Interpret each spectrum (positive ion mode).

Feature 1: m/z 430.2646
strong (>30%): 87.0437 [C4H7O2+] 89.0593 [C4H9O2+] 103.0386 [C4H7O3+] 133.0857 [C6H13O3+]
medium (5-30%): 107.0691 [C4H11O3+] 131.0699 [C6H11O3+] 147.0649 [C6H11O4+] 163.0952 [C7H15O4+] 175.0966 [C8H15O4+] 177.1118 [C8H17O4+]
ID: [M+NH4]+ of C18H36O10; best candidate, uncertain: CCOC(=O)COCCOCCOCCOCCOCCOCCOCCO. Estimated probability 0.70. Eluted at 314 s.
Structure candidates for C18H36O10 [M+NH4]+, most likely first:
  CCOC(=O)COCCOCCOCCOCCOCCOCCOCCO 0.70
  COC(=O)CCOCCOCCOCCOCCOCCOCCOCCO 0.05
  none of these 0.25

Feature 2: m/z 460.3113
strong (>30%): 89.0594 [C4H9O2+] 133.0857 [C6H13O3+]
medium (5-30%): 87.0438 [C4H7O2+] 103.0387 [C4H7O3+] 107.0699 [C4H11O3+] 177.1119 [C8H17O4+]
ID: [M+NH4]+ of C20H42O10; best candidate, uncertain: PEG-10EO, CCOCCOCCOCCOCCOCCOCCOCCOCCOCCO. Estimated probability 0.53. Eluted at 337 s.
Structure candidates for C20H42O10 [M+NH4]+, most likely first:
  PEG-10EO, CCOCCOCCOCCOCCOCCOCCOCCOCCOCCO 0.53
  none of these 0.47

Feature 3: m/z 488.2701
strong (>30%): 103.0387 [C4H7O3+]
medium (5-30%): 87.0438 [C4H7O2+] 89.0595 [C4H9O2+] 103.0750 [C5H11O2+] 131.0704 [C6H11O3+] 133.0857 [C6H13O3+] 147.0650 [C6H11O4+]
weak (<5%): 147.1003 [C7H15O3+]
ID: Ion C20H42NO12+, likely [M+NH4]+ of C20H38O12; structure open. Estimated probability 0.88. Eluted at 344 s.
Structure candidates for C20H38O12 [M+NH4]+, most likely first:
  CCOC(=O)COCCOCCOCCOCCOCCOCCOCCOCC(=O)O (in silico) 0.15
  COC(=O)CCOCCOCCOCCOCCOCCOCCOCCOCC(=O)O 0.13
  COC(=O)COCCOCCOCCOCCOCCOCCOCCOCC(=O)OC 0.04
  CC(=O)OCCOCCOCCOCCOCCOCCOCCOCCOCC(=O)O 0.03
  none of these 0.65

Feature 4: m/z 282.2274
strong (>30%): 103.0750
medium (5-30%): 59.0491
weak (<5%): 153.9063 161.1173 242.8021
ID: By mass alone: 59.0491 C3H7O+. Eluted at 353 s.

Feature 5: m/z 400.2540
strong (>30%): 117.0544 [C5H9O3+]
medium (5-30%): 87.0435 [C4H7O2+] 89.0594 [C4H9O2+] 107.0697 [C4H11O3+] 133.0856 [C6H13O3+] 159.1011 [C8H15O3+] 161.0805 [C7H13O4+]
weak (<5%): 59.0488 [C3H7O+] 103.0381 [C4H7O3+]
ID: Ion C17H38NO9+, likely [M+NH4]+ of C17H34O9; structure open. Estimated probability 0.86. Eluted at 354 s.
Structure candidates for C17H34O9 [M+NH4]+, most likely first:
  CCOCCOCCOCCOCCOCCOCCOCC(=O)OC 0.50
  CCOC(=O)CCOCCOCCOCCOCCOCCOCCO 0.14
  none of these 0.36

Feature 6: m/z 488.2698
strong (>30%): 103.0387 [C4H7O3+]
medium (5-30%): 87.0431 [C4H7O2+] 89.0588 [C4H9O2+] 118.0999 121.8521 131.0690 [C6H11O3+] 133.0852 [C6H13O3+] 160.8317 197.0214 366.2397
ID: Ion C20H42NO12+, likely [M+NH4]+ of C20H38O12; structure open. This scan alone may not settle the call. Estimated probability 0.84. Eluted at 359 s.
Structure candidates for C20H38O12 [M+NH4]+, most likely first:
  CCOC(=O)COCCOCCOCCOCCOCCOCCOCCOCC(=O)O (in silico) 0.12
  COC(=O)CCOCCOCCOCCOCCOCCOCCOCCOCC(=O)O 0.10
  COC(=O)COCCOCCOCCOCCOCCOCCOCCOCC(=O)OC 0.03
  CC(=O)OCCOCCOCCOCCOCCOCCOCCOCCOCC(=O)O 0.03
  none of these 0.72

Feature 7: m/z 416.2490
strong (>30%): 117.0545 [C5H9O3+]
medium (5-30%): 59.0489 [C3H7O+] 89.0595 [C4H9O2+ from *CCOCCO] 133.0858 [C6H13O3+ from *CCOCCOCCO] 161.0807 [C7H13O4+]
ID: Likely COC(=O)COCCOCCOCCOCCOCCOCCOCCO (C17H34O10, [M+NH4]+). Estimated probability 0.70. Eluted at 387 s.
Structure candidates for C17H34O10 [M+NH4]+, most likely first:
  COC(=O)COCCOCCOCCOCCOCCOCCOCCO 0.70
  O=C(O)CCOCCOCCOCCOCCOCCOCCOCCO 0.04
  none of these 0.26

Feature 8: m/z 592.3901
strong (>30%): 89.0594 [C4H9O2+] 133.0857 [C6H13O3+]
medium (5-30%): 87.0438 [C4H7O2+] 103.0390 [C4H7O3+] 107.0697 [C4H11O3+] 131.0700 [C6H11O3+] 140.1073 177.1117 [C8H17O4+]
ID: Ion C26H58NO13+, likely [M+NH4]+ of C26H54O13; structure open. Estimated probability 0.74. Eluted at 414 s.
Structure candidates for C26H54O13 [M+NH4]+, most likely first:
  CCOCCOCCOCCOCCOCCOCCOCCOCCOCCOCCOCCOCCO 0.30
  OCCOCCOCCOCCOCCOCCCCOCCOCCOCCOCCOCCOCCO 0.05
  none of these 0.65

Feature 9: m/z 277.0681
strong (>30%): 277.0678 [C12H14NaO6+ precursor]
medium (5-30%): 87.0439 [C4H7O2+] 89.0592 [C4H9O2+] 109.0646 [C7H9O+] 115.0387 [C5H7O3+] 127.0753 [C7H11O2+] 133.0859 149.0231 [C8H5O3+] 171.1012
weak (<5%): 231.1378
ID: Ion C12H14NaO6+, likely [M+Na]+ of C12H14O6; structure open. This ion alone may not settle the call. Estimated probability 0.85. Eluted at 416 s.

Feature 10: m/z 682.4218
strong (>30%): 89.0594 [C4H9O2+] 133.0857 [C6H13O3+]
medium (5-30%): 87.0438 [C4H7O2+] 101.0594 [C5H9O2+] 107.0701 [C4H11O3+] 145.0857 [C7H13O3+] 177.1120 [C8H17O4+]
ID: Ion C29H64NO16+, likely [M+NH4]+ of C29H60O16; structure open. Estimated probability 0.79. Eluted at 422 s.
Structure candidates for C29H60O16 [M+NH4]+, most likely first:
  OCCOCCOCCOCCOCCOCCOCCOCC(O)COCCOCCOCCOCCOCCOCCO (in silico) 0.09
  COC(O)COCCOCCOCCOCCOCCOCCOCCOCCOCCOCCOCCOCCOCCO 0.05
  OCCOCCOCCOCCOCCOCCOCC(O)CC(O)COCCOCCOCCOCCOCCOCCO (in silico) 0.03
  none of these 0.83

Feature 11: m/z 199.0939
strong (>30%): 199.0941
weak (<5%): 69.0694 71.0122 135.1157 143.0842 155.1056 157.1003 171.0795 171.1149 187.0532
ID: Ion formula C8H16NaO4+; adduct and structure open. This ion alone may not settle the call. Eluted at 438 s.

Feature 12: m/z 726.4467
strong (>30%): 89.0594 [C4H9O2+] 133.0857 [C6H13O3+]
medium (5-30%): 87.0438 [C4H7O2+] 101.0594 [C5H9O2+] 107.0699 [C4H11O3+] 145.0858 [C7H13O3+] 177.1118 [C8H17O4+]
ID: Ion C31H68NO17+, likely [M+NH4]+ of C31H64O17; structure open. Estimated probability 0.81. Eluted at 441 s.
Structure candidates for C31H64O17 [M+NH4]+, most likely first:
  OCCOCCOCCOCCOCCOCCOCCOCC(O)COCCOCCOCCOCCOCCOCCOCCO (in silico) 0.07
  OCCOCCOCCOCCOCCOCCOCCOCCOCC(O)COCCOCCOCCOCCOCCOCCO (in silico) 0.03
  none of these 0.90

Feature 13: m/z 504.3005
strong (>30%): 117.0543 [C5H9O3+]
medium (5-30%): 59.0489 [C3H7O+] 89.0594 [C4H9O2+ from *CCOCCO] 103.0387 [C4H7O3+] 133.0857 [C6H13O3+ from *CCOCCOCCO] 161.0808 [C7H13O4+]
weak (<5%): 87.0438 [C4H7O2+]
ID: Likely COC(=O)COCCOCCOCCOCCOCCOCCOCCOCCOCCO (C21H42O12, [M+NH4]+). Estimated probability 0.79. Eluted at 442 s.
Structure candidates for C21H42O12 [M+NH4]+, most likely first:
  COC(=O)COCCOCCOCCOCCOCCOCCOCCOCCOCCO 0.79
  none of these 0.21

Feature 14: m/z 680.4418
strong (>30%): 89.0595 [C4H9O2+] 133.0859 [C6H13O3+]
medium (5-30%): 87.0439 [C4H7O2+] 107.0698 [C4H11O3+] 177.1124 [C8H17O4+]
ID: Ion C30H66NO15+, likely [M+NH4]+ of C30H62O15; structure open. Estimated probability 0.86. Eluted at 449 s.
Structure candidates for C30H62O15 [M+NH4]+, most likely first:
  CCOCCOCCOCCOCCOCCOCCOCCOCCOCCOCCOCCOCCOCCOCCO 0.43
  OCCOCCOCCOCCOCCOCCOCCCCOCCOCCOCCOCCOCCOCCOCCO 0.17
  none of these 0.40

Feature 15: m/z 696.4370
strong (>30%): 89.0594 [C4H9O2+ from *CCOCCO] 133.0858 [C6H13O3+ from *CCOCCOCCO]
medium (5-30%): 87.0438 [C4H7O2+] 107.0700 [C4H11O3+ from *OCCOCCO] 177.1122 [C8H17O4+ from *CCOCCOCCOCCO]
ID: Likely HO-PEG15-OH, OCCOCCOCCOCCOCCOCCOCCOCCOCCOCCOCCOCCOCCOCCOCCO (C30H62O16, [M+NH4]+). Estimated probability 0.89. Eluted at 465 s.
Structure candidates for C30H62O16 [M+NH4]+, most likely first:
  HO-PEG15-OH, OCCOCCOCCOCCOCCOCCOCCOCCOCCOCCOCCOCCOCCOCCOCCO 0.89
  none of these 0.11

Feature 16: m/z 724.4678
strong (>30%): 89.0594 [C4H9O2+] 133.0857 [C6H13O3+]
medium (5-30%): 87.0438 [C4H7O2+] 107.0699 [C4H11O3+] 177.1121 [C8H17O4+]
weak (<5%): 131.0694 [C6H11O3+]
ID: Best ion formula, uncertain: C32H70NO16+. Estimated probability 0.59. Eluted at 468 s.
Structure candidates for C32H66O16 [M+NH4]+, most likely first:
  OCCOCCOCCOCCOCCOCCOCCOCCCCOCCOCCOCCOCCOCCOCCOCCO (in silico) 0.11
  CCOCCOCCOCCOCCOCCOCCOCCOCCOCCOCCOCCOCCOCCOCCOCCO 0.04
  none of these 0.85

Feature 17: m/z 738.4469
strong (>30%): 89.0594 [C4H9O2+] 103.0387 [C4H7O3+] 133.0857 [C6H13O3+]
medium (5-30%): 87.0437 [C4H7O2+] 107.0698 [C4H11O3+] 131.0701 [C6H11O3+] 147.0647 [C6H11O4+] 177.1121 [C8H17O4+]
ID: Ion C32H68NO17+, likely [M+NH4]+ of C32H64O17; structure open. Estimated probability 0.85. Eluted at 474 s.
Structure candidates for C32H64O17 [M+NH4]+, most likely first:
  CC(C)(C)OC(=O)COCCOCCOCCOCCOCCOCCOCCOCCOCCOCCOCCOCCOCCOO (in silico) 0.07
  CC(=O)OCCOCCOCCOCCOCCOCCOCCOCCOCCOCCOCCOCCOCCOCCOCCO 0.04
  none of these 0.89

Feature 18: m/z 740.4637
strong (>30%): 89.0595 [C4H9O2+ from *CCOCCO] 133.0858 [C6H13O3+ from *CCOCCOCCO]
medium (5-30%): 87.0439 [C4H7O2+] 107.0701 [C4H11O3+ from *OCCOCCO]
weak (<5%): 177.1117 [C8H17O4+ from *CCOCCOCCOCCO]
ID: Likely HO-PEG16-OH, OCCOCCOCCOCCOCCOCCOCCOCCOCCOCCOCCOCCOCCOCCOCCOCCO (C32H66O17, [M+NH4]+). Class: Organooxygen compounds. Estimated probability 0.84. Eluted at 481 s.
Structure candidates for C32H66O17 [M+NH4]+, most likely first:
  HO-PEG16-OH, OCCOCCOCCOCCOCCOCCOCCOCCOCCOCCOCCOCCOCCOCCOCCOCCO 0.84
  none of these 0.16

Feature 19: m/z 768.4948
strong (>30%): 89.0593 [C4H9O2+] 133.0855 [C6H13O3+]
medium (5-30%): 87.0437 [C4H7O2+] 107.0690 131.0690 [C6H11O3+]
weak (<5%): 103.0378 711.3326
ID: Ion C34H74NO17+, likely [M+NH4]+ of C34H70O17; structure open. This scan alone may not settle the call. Estimated probability 0.86. Eluted at 482 s.

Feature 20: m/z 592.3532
strong (>30%): 89.0594 [C4H9O2+] 117.0544 [C5H9O3+]
medium (5-30%): 59.0489 [C3H7O+] 87.0438 [C4H7O2+] 103.0387 [C4H7O3+] 103.0751 [C5H11O2+] 133.0858 [C6H13O3+]
weak (<5%): 161.0807 [C7H13O4+]
ID: [M+NH4]+ of C25H50O14; best candidate, uncertain: COC(=O)COCCOCCOCCOCCOCCOCCOCCOCCOCCOCCOCCO. Class: Carboxylic acids and derivatives. Estimated probability 0.52. Eluted at 486 s.
Structure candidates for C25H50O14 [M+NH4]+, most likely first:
  COC(=O)COCCOCCOCCOCCOCCOCCOCCOCCOCCOCCOCCO 0.52
  none of these 0.48

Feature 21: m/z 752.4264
strong (>30%): 103.0387 [C4H7O3+]
medium (5-30%): 87.0438 [C4H7O2+] 89.0594 [C4H9O2+] 131.0702 [C6H11O3+] 133.0859 [C6H13O3+] 147.0650 [C6H11O4+]
weak (<5%): 103.0752 [C5H11O2+]
ID: Best ion formula, uncertain: C32H66NO18+. Estimated probability 0.68. Eluted at 488 s.
Structure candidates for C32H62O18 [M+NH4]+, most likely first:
  COC(=O)CCOCCOCCOCCOCCOCCOCCOCCOCCOCCOCCOCCOCCOCCOCC(=O)O (in silico) 0.07
  COC(=O)COCCOCCOCCOCCOCCOCCOCCOCCOCCOCCOCCOCCOCCOCC(=O)OC 0.05
  CC(=O)OCCOCCOCCOCCOCCOCCOCCOCCOCCOCCOCCOCCOCCOCCOCC(=O)O (in silico) 0.04
  none of these 0.84

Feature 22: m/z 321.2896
strong (>30%): 100.0755 [C5H10NO+] 117.1021 [C5H13N2O+] 185.1648 [C10H21N2O+] 253.2274 [C15H29N2O+ (loss of C5H8)]
medium (5-30%): 69.0697 [C5H9+] 98.0598 [C5H8NO+] 129.1021 [C6H13N2O+] 183.1492 [C10H19N2O+] 251.2117 [C15H27N2O+ (loss of C5H10)] 321.2898 [C20H37N2O+ precursor]
ID: Best ion formula, uncertain: C20H37N2O+. Estimated probability 0.84. Eluted at 502 s.

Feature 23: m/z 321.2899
strong (>30%): 100.0753 [C5H10NO+] 117.1019 [C5H13N2O+] 185.1645 [C10H21N2O+] 253.2271 [C15H29N2O+ (loss of C5H8)]
medium (5-30%): 69.0696 [C5H9+] 98.0597 [C5H8NO+] 129.1020 [C6H13N2O+] 183.1489 [C10H19N2O+] 251.2114 [C15H27N2O+ (loss of C5H10)] 321.2895 [C20H37N2O+ precursor]
ID: Best ion formula, uncertain: C20H37N2O+. Estimated probability 0.84. Eluted at 511 s.

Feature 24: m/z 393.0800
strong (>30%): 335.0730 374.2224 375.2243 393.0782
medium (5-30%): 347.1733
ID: Best ion formula, uncertain: C16H18NaO10+. This ion alone may not settle the call. Eluted at 515 s.

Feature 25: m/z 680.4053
strong (>30%): 89.0594 [C4H9O2+] 117.0543 [C5H9O3+]
medium (5-30%): 59.0489 [C3H7O+] 87.0437 [C4H7O2+] 103.0386 [C4H7O3+] 103.0750 [C5H11O2+] 133.0856 [C6H13O3+]
ID: [M+NH4]+ of C29H58O16; best candidate, uncertain: COC(=O)COCCOCCOCCOCCOCCOCCOCCOCCOCCOCCOCCOCCOCCO. Estimated probability 0.67. Eluted at 521 s.
Structure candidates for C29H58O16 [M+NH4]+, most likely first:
  COC(=O)COCCOCCOCCOCCOCCOCCOCCOCCOCCOCCOCCOCCOCCO 0.67
  O=C(O)CCOCCOCCOCCOCCOCCOCCOCCOCCOCCOCCOCCOCCOCCO 0.03
  none of these 0.30

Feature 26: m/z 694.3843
strong (>30%): 103.0385 [C4H7O3+] 117.0542 [C5H9O3+]
medium (5-30%): 59.0488 [C3H7O+] 87.0437 [C4H7O2+] 89.0592 [C4H9O2+] 133.0854 [C6H13O3+] 161.0804 [C7H13O4+]
weak (<5%): 147.0650 [C6H11O4+]
ID: [M+NH4]+ of C29H56O17; best candidate, uncertain: COC(=O)COCCOCCOCCOCCOCCOCCOCCOCCOCCOCCOCCOCCOCC(=O)O. Estimated probability 0.62. Eluted at 534 s.
Structure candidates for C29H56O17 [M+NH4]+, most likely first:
  COC(=O)COCCOCCOCCOCCOCCOCCOCCOCCOCCOCCOCCOCCOCC(=O)O 0.62
  none of these 0.38

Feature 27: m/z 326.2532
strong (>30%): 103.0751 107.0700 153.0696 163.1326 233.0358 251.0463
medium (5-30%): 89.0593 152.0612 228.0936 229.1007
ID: Ion C15H36NO6+, likely [M+NH4]+ of C15H32O6; structure open. Eluted at 535 s.

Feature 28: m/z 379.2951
strong (>30%): 158.0811 [C7H12NO3+] 175.1076 [C7H15N2O3+] 241.1545 [C12H21N2O3+]
medium (5-30%): 69.0696 [C5H9+] 130.0862 [C6H12NO2+] 147.1126 [C6H15N2O2+] 187.1076 [C8H15N2O3+] 243.1701 [C12H23N2O3+] 309.2173 [C17H29N2O3+ (loss of C5H10)] 311.2327 [C17H31N2O3+ (loss of C5H8)]
ID: Ion C22H39N2O3+, likely [M+H]+ of C22H38N2O3; structure open. Estimated probability 0.86. Eluted at 539 s.

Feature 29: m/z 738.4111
strong (>30%): 103.0387 [C4H7O3+] 117.0545 [C5H9O3+]
medium (5-30%): 59.0489 [C3H7O+] 87.0438 [C4H7O2+] 89.0594 [C4H9O2+] 133.0857 [C6H13O3+]
ID: [M+NH4]+ of C31H60O18; best candidate, uncertain: COC(=O)COCCOCCOCCOCCOCCOCCOCCOCCOCCOCCOCCOCCOCCOCC(=O)O. Estimated probability 0.54. Eluted at 548 s.
Structure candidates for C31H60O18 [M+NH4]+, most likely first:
  COC(=O)COCCOCCOCCOCCOCCOCCOCCOCCOCCOCCOCCOCCOCCOCC(=O)O 0.54
  none of these 0.46

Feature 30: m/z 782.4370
strong (>30%): 103.0386 [C4H7O3+] 117.0543 [C5H9O3+]
medium (5-30%): 59.0489 [C3H7O+] 87.0438 [C4H7O2+] 89.0594 [C4H9O2+] 133.0857 [C6H13O3+]
ID: [M+NH4]+ of C33H64O19; best candidate, uncertain: COC(=O)COCCOCCOCCOCCOCCOCCOCCOCCOCCOCCOCCOCCOCCOCCOCC(=O)O. Class: Carboxylic acids and derivatives. Estimated probability 0.66. Eluted at 563 s.
Structure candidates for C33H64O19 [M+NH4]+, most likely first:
  COC(=O)COCCOCCOCCOCCOCCOCCOCCOCCOCCOCCOCCOCCOCCOCCOCC(=O)O 0.66
  none of these 0.34

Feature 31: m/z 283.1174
strong (>30%): 149.0232 [C8H5O3+] 207.0656 [C11H11O4+ (loss of C3H8O2)]
medium (5-30%): 59.0487 [C3H7O+] 89.0588 [C4H9O2+] 93.0691 [C7H9+] 109.1002 [C8H13+] 163.1111 [C11H15O+] 205.1203 227.1041 255.1714
ID: Ion C14H19O6+, likely [M+H]+ of C14H18O6; structure open. Estimated probability 0.89. Eluted at 571 s.
Structure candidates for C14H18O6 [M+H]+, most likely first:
  Bis(2-methoxyethyl) phthalate, COCCOC(=O)c1ccccc1C(=O)OCCOC 0.29
  bis(2-hydroxypropyl) benzene-1,2-dicarboxylate, CC(O)COC(=O)c1ccccc1C(=O)OCC(C)O 0.20
  bis(3-hydroxypropyl) benzene-1,2-dicarboxylate, O=C(OCCCO)c1ccccc1C(=O)OCCCO 0.10
  none of these 0.41

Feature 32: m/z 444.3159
strong (>30%): 101.0593 [C5H9O2+]
medium (5-30%): 59.0488 [C3H7O+] 73.0645 [C4H9O+] 83.0488 [C5H7O+] 115.0752 [C6H11O2+] 141.0907 [C8H13O2+] 159.1012 [C8H15O3+]
weak (<5%): 71.0489 [C4H7O+] 117.0543 [C5H9O3+] 117.0907 [C6H13O2+]
ID: Ion C20H46NO9+, likely [M+NH4]+ of C20H42O9; structure open. Class: Organooxygen compounds. Estimated probability 0.85. Eluted at 578 s.

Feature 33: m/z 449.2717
strong (>30%): 431.2614 [C20H40NaO8+ (loss of H2O)] 449.2719 [C20H42NaO9+ precursor]
medium (5-30%): 432.2648
ID: Ion C20H42NaO9+, likely [M+Na]+ of C20H42O9; structure open. Class: Organooxygen compounds. This ion alone may not settle the call. Estimated probability 0.79. Eluted at 583 s.

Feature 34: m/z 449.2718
strong (>30%): 431.2611 [C20H40NaO8+ (loss of H2O)] 449.2716 [C20H42NaO9+ precursor]
medium (5-30%): 432.2645
ID: Ion C20H42NaO9+, likely [M+Na]+ of C20H42O9; structure open. This ion alone may not settle the call. Estimated probability 0.79. Eluted at 584 s.

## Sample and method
Source given for the study: environmental samples
Mass spectrometer: Q Exactive
Preparation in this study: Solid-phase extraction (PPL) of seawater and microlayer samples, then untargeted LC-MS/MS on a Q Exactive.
Sample: extract: solid-phase extraction (PPL); setting: seaspray mesocosm; material: filter
Data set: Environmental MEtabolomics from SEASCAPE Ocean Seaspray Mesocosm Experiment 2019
